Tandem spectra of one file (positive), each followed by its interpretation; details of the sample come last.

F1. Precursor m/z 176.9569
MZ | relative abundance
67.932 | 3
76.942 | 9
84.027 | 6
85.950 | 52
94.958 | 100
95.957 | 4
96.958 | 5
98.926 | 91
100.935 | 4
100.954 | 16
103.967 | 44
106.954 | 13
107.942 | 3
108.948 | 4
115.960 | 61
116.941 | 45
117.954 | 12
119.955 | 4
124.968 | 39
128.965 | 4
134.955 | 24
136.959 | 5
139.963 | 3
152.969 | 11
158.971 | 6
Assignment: Likely inorganic or metal-containing ion. Observed at 0.5 min.

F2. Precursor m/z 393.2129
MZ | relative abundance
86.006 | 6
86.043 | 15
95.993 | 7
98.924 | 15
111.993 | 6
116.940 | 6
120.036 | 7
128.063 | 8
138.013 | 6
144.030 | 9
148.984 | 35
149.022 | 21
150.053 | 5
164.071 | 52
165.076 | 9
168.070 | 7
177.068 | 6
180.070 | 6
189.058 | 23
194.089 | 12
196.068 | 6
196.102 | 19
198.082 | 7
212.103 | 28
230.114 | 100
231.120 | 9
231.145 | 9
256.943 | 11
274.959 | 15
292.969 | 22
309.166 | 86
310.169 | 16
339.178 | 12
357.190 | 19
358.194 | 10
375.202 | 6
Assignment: Precursor loses 2 H2O to 357.190. Observed at 1.0 min.

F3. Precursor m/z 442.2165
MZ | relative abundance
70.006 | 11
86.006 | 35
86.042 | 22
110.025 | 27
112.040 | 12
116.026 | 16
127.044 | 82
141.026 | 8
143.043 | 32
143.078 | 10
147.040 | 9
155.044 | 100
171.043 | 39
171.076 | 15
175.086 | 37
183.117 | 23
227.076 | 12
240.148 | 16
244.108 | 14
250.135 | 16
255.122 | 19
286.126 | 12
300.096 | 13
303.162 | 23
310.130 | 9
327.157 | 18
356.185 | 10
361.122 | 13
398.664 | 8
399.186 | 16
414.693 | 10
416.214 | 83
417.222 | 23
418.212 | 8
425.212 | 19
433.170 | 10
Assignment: No annotation. Observed at 2.3 min.

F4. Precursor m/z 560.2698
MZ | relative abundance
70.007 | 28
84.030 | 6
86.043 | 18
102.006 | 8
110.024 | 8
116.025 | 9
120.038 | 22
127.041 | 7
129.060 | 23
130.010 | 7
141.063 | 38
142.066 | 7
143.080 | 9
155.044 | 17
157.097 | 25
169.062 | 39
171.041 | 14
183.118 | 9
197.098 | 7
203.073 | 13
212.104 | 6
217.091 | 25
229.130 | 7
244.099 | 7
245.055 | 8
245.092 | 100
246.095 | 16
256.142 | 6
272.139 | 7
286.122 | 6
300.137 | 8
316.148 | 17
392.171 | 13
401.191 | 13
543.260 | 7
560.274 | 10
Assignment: No annotation. Observed at 2.7 min.

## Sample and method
Acquired on: impact HD
Sample: medium: diluted BHI; setting: anaerobic; time: 48 h; extract: 50% methanol-water; treatment: coffee extract; run type: medium control
Dataset: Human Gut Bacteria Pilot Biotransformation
